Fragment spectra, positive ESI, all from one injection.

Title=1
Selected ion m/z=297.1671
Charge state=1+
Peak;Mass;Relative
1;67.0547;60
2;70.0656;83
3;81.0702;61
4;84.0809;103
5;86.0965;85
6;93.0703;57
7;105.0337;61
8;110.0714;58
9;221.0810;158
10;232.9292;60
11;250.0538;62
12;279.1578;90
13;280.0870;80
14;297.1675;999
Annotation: Losses from the precursor: H2O to 279.1578. By mass alone: 93.0703 C7H9+, 86.0965 C5H12N+, 84.0809 C5H10N+, 81.0702 C6H9+, 70.0656 C4H8N+, 67.0547 C5H7+. Possible markers: 86.0965 (leucine or isoleucine immonium), 84.0809 (lysine or pipecolate immonium), 70.0656 (proline immonium). Formula: undetermined. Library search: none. RT 168 s.

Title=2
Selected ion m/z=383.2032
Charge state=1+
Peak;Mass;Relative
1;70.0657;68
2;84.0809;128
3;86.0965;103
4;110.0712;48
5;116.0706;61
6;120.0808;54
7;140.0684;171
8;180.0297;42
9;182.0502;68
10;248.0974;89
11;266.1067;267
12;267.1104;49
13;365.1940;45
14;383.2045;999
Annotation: Losses from the precursor: H2O to 365.1940. By mass alone: 120.0808 C8H10N+, 116.0706 C5H10NO2+, 110.0712 C5H8N3+, 86.0965 C5H12N+, 84.0809 C5H10N+, 70.0657 C4H8N+. Possible markers: 120.0808 (phenylalanine immonium), 110.0712 (histidine immonium), 86.0965 (leucine or isoleucine immonium). Formula: undetermined. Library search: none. RT 169 s.

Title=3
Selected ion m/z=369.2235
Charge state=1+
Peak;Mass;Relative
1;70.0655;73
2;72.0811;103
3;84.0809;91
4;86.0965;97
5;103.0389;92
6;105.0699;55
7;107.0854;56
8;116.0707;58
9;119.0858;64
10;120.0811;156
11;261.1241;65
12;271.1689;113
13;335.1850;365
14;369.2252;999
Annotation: By mass alone: 120.0811 C8H10N+, 119.0858 C9H11+, 116.0707 C5H10NO2+, 107.0854 C8H11+, 105.0699 C8H9+, 103.0389 C4H7O3+, 86.0965 C5H12N+, 84.0809 C5H10N+, 72.0811 C4H10N+, 70.0655 C4H8N+. Possible markers: 120.0811 (phenylalanine immonium), 86.0965 (leucine or isoleucine immonium), 84.0809 (lysine or pipecolate immonium). Formula: undetermined. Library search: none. RT 167 s.

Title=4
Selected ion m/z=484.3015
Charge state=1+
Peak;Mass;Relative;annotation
1;70.0656;78;C4H8N+
2;72.0811;65;C4H10N+
3;84.0810;78;C5H10N+
4;86.0966;121;C5H12N+
5;110.0714;504;C5H8N3+
6;112.0871;51;C5H10N3+
7;140.0683;159;
8;156.0770;307;C6H10N3O2+
9;263.0815;120;C16H11N2O2+
10;281.0907;64;C13H15NO6+•
11;309.0865;112;
12;312.1909;101;C15H26N3O4+
13;438.2967;182;C23H40N3O5+ loss of CH2O2
14;484.3018;999;C24H42N3O7+ precursor
Annotation: Likely formula C24H41N3O7 ([M+H]+, ion C24H42N3O7+). Likely class: Carboxylic acids and derivatives. This scan alone may not settle the call. RT 169 s.

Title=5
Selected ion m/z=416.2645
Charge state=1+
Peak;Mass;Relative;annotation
1;60.0813;90;C3H10N+
2;70.0655;80;C4H8N+
3;72.0811;182;C4H10N+
4;81.0338;163;C5H5O+
5;85.0287;143;C4H5O2+
6;86.0966;194;C5H12N+
7;127.0865;70;
8;141.1279;93;C9H17O+
9;181.0497;999;C9H9O4+
10;182.0533;135;
11;195.1382;158;C12H19O2+
12;220.0353;76;
13;237.1488;71;C14H21O3+
14;416.2660;616;C21H38NO7+ precursor
Annotation: Tentative composition C21H38NO7+. RT 168 s.

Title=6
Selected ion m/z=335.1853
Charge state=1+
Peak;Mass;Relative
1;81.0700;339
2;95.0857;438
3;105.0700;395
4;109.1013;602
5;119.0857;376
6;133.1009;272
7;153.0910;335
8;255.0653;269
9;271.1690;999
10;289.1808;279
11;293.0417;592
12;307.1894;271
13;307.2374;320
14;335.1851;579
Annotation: Losses from the precursor: CH2O2 to 289.1808, CH2O2 + H2O to 271.1690. By mass alone: 133.1009 C10H13+, 119.0857 C9H11+, 109.1013 C8H13+, 105.0700 C8H9+, 95.0857 C7H11+, 81.0700 C6H9+. Formula: undetermined. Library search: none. RT 167 s.

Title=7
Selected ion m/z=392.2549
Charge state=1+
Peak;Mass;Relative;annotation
1;70.0655;91;C4H8N+
2;72.0811;134;C4H10N+
3;81.0701;106;C6H9+
4;86.0966;999;C5H12N+
5;99.0806;101;C6H11O+
6;120.0809;441;C8H10N+
7;149.0236;356;C8H5O3+
8;151.0393;97;C8H7O3+
9;199.1804;248;C11H23N2O+
10;227.1758;93;C12H23N2O2+
11;233.1652;233;C14H21N2O+
12;261.1595;78;C15H21N2O2+
13;279.1706;116;C15H23N2O3+
14;375.2649;147;
Annotation: [M+H]+ of C21H33N3O4; a weak lead is Leu-Ile-Phe, CCC(C)C(NC(=O)C(N)CC(C)C)C(=O)NC(Cc1ccccc1)C(=O)O or something close to it. Likely class: Polypeptides. RT 170 s.

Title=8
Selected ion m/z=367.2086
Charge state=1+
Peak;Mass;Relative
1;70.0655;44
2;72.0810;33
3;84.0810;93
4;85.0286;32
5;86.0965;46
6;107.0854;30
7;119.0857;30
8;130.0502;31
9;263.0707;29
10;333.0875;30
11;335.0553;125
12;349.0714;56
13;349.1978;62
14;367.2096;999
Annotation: Losses from the precursor: H2O to 349.1978. By mass alone: 130.0502 C5H8NO3+, 119.0857 C9H11+, 107.0854 C8H11+, 86.0965 C5H12N+, 85.0286 C4H5O2+, 84.0810 C5H10N+, 72.0810 C4H10N+, 70.0655 C4H8N+. Possible markers: 86.0965 (leucine or isoleucine immonium), 84.0810 (lysine or pipecolate immonium), 70.0655 (proline immonium). Formula: undetermined. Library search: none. RT 168 s.

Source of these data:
Source: Mus musculus
Mass spectrometer: Q Exactive
Study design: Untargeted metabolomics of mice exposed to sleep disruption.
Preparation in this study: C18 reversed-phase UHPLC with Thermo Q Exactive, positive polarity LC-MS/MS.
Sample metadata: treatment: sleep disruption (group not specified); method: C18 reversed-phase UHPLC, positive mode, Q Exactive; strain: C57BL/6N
Data set: ONR MouseStudy
